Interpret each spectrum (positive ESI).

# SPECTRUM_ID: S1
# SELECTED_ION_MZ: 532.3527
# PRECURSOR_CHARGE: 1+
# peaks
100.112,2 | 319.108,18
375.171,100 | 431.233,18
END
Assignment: Formula candidates: C31H51NO4P+, score 0.34. Eluted at 19.5 min.

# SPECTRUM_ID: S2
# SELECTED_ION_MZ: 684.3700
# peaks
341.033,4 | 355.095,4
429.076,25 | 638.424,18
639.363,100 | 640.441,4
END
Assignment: Reads as siloxane background ion. This scan alone may not settle the call. Confidence 0.93. Eluted at 19.6 min.

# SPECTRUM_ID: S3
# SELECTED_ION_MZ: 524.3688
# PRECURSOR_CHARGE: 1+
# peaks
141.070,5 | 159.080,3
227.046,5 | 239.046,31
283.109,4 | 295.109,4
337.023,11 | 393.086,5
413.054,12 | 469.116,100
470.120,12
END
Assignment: Ion formula C26H55NO7P+; adduct and structure open. Some main peaks are unassigned, so the spectrum may be mixed. Eluted at 19.9 min.

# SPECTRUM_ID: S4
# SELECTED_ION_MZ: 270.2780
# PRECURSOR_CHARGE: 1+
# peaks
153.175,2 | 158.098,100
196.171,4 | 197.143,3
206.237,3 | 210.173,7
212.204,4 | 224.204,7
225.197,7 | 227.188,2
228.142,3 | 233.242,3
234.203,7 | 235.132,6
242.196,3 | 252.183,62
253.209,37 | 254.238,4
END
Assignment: Tentative composition C17H36NO+. Some main peaks are unassigned, so the spectrum may be mixed. Eluted at 20.1 min.

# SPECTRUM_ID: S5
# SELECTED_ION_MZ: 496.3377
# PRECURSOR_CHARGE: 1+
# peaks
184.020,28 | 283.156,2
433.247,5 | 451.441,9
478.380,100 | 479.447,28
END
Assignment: Ion formula C24H51NO7P+; adduct and structure open. This scan alone may not settle the call. Some main peaks are unassigned, so the spectrum may be mixed. Eluted at 20.2 min.

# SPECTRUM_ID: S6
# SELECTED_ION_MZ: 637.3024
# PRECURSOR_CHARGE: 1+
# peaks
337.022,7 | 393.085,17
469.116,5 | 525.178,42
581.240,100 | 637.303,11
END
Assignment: Formula candidates: C27H50NaO15+, score 0.40. Mass differences fit C4H8 to 581.240. Eluted at 20.3 min.

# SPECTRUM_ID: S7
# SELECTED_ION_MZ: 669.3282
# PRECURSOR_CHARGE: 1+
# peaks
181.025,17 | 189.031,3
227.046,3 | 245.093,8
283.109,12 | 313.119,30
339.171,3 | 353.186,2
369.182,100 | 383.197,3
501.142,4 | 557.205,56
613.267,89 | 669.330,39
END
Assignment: Formula candidates: C41H46N2NaO5+, score 0.12. Mass differences fit C4H8 to 613.267. Eluted at 20.4 min.

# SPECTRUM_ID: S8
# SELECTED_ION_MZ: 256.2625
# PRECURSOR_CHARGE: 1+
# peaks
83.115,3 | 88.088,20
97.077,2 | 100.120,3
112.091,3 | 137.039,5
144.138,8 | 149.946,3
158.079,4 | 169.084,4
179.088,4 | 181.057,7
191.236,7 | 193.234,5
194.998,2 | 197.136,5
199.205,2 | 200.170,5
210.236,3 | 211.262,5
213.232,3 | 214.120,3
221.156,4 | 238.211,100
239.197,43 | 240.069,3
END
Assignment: Tentative composition C16H34NO+. This scan alone may not settle the call. Some main peaks are unassigned, so the spectrum may be mixed. Eluted at 20.5 min.

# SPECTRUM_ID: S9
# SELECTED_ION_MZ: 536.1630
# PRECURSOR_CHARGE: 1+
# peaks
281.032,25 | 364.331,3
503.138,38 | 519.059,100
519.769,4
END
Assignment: Reads as siloxane background ion. This scan alone may not settle the call. Confidence 0.93. Eluted at 20.6 min.

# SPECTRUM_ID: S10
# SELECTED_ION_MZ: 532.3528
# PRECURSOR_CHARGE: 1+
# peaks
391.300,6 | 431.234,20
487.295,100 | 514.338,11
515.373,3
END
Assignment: Formula candidates: C31H51NO4P+, score 0.70. If right, neutral C31H50NO4P, [M+H]+. If C31H51NO4P+: peaks explained: 487.295 C29H44O4P+, 431.234 C25H36O4P+, 391.300 C28H39O+. Mass differences fit C2H7N to 487.295. Eluted at 20.6 min.

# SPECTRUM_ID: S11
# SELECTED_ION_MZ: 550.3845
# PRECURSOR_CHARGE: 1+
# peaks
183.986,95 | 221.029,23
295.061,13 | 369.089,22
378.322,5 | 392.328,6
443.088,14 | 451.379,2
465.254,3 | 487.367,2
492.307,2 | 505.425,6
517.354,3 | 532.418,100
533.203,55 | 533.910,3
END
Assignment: Tentative composition C28H57NO7P+. Some main peaks are unassigned, so the spectrum may be mixed. Eluted at 21.0 min.

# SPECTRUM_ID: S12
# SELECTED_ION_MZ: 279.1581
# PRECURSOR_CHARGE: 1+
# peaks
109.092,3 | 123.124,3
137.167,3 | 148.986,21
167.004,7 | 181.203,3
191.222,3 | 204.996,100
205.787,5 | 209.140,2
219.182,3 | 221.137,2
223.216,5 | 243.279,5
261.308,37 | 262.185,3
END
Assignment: Ion formula C16H23O4+; adduct and structure open. This scan alone may not settle the call. Some main peaks are unassigned, so the spectrum may be mixed. Eluted at 21.0 min.

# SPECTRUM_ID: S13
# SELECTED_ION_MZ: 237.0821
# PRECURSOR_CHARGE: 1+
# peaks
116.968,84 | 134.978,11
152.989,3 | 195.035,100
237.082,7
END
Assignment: Likely calcium adduct ion: CaC8H21O3S+. Confidence 0.93. Eluted at 21.1 min.

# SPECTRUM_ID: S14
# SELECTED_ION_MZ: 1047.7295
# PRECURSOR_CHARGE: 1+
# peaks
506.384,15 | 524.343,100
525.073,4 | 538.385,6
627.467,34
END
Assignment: Ion formula C52H109N2O14P2+; adduct and structure open. This scan alone may not settle the call. Some main peaks are unassigned, so the spectrum may be mixed. Eluted at 21.2 min.

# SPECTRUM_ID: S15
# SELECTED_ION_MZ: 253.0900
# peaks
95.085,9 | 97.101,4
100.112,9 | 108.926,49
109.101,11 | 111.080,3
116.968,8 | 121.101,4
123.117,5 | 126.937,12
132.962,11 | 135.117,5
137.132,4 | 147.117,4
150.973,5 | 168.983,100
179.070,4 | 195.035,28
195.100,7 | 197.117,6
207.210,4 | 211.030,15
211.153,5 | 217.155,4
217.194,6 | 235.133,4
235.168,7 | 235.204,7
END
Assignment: Small ions: 109.101 C8H13+, 95.085 C7H11+. Eluted at 21.3 min.

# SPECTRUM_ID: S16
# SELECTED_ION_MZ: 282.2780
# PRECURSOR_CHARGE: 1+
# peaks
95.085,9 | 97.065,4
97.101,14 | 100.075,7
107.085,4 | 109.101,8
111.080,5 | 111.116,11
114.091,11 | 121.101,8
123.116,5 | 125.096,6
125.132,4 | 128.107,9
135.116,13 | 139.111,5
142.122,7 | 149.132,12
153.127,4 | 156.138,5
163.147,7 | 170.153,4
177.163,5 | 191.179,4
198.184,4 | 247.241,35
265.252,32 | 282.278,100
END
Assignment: Tentatively the lipid FA 18:1 amide (C18H35NO, [M+H]+). Confidence 0.61. Eluted at 21.4 min.
Peak formulas, by exact mass: 95.085 C7H11+ (loss of C11H25NO); 97.065 C6H9O+ (loss of C12H27N); 97.101 C7H13+ (loss of C11H23NO); 100.075 C5H10NO+ (loss of C13H26); 107.085 C8H11+ (loss of C10H25NO); 109.101 C8H13+ (loss of C10H23NO); 111.080 C7H11O+ (loss of C11H25N); 111.116 C8H15+ (loss of C10H21NO); 114.091 C6H12NO+ (loss of C12H24); 121.101 C9H13+ (loss of C9H23NO); 123.116 C9H15+ (loss of C9H21NO); 125.096 C8H13O+ (loss of C10H23N); 125.132 C9H17+ (loss of C9H19NO); 128.107 C7H14NO+ (loss of C11H22); 135.116 C10H15+ (loss of C8H21NO); 139.111 C9H15O+ (loss of C9H21N); 142.122 C8H16NO+ (loss of C10H20); 149.132 C11H17+ (loss of C7H19NO); 153.127 C10H17O+ (loss of C8H19N); 156.138 C9H18NO+ (loss of C9H18); 170.153 C10H20NO+ (loss of C8H16); 198.184 C12H24NO+ (loss of C6H12); 247.241 C18H31+ (loss of H2O + NH3); 265.252 C18H33O+ (loss of NH3); 282.278 precursor

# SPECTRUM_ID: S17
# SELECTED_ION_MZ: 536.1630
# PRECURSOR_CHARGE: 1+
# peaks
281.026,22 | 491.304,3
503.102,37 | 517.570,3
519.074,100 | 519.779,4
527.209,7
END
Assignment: Reads as siloxane background ion. This scan alone may not settle the call. Confidence 0.93. Eluted at 21.6 min.

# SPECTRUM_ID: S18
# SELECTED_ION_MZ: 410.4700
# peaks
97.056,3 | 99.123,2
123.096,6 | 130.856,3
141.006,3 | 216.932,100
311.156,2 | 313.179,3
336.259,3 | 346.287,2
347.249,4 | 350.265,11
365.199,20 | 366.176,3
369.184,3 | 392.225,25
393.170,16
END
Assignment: Tentative composition C28H60N+. Eluted at 21.9 min.

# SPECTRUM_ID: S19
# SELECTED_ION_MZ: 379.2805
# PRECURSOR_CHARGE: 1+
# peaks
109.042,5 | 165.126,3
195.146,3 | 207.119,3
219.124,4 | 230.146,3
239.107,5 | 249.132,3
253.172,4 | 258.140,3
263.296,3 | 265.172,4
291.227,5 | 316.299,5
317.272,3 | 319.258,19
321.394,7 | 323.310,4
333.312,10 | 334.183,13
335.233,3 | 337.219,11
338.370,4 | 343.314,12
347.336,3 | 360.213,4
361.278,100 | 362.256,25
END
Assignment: Ion formula C21H40NaO4+; adduct and structure open. Another ion of the same compound would help confirm this. Some main peaks are unassigned, so the spectrum may be mixed. Eluted at 22.1 min.

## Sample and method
Species: Mus musculus
Mass spectrometer: LTQ Orbitrap Velos
Sample metadata: time: 1 days; material: lung; method: lipidomics LC-MS/MS positive mode, LTQ Orbitrap Velos
Title: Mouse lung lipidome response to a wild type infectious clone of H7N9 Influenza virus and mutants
Tags: omics, lipidomics, H7N9
Repository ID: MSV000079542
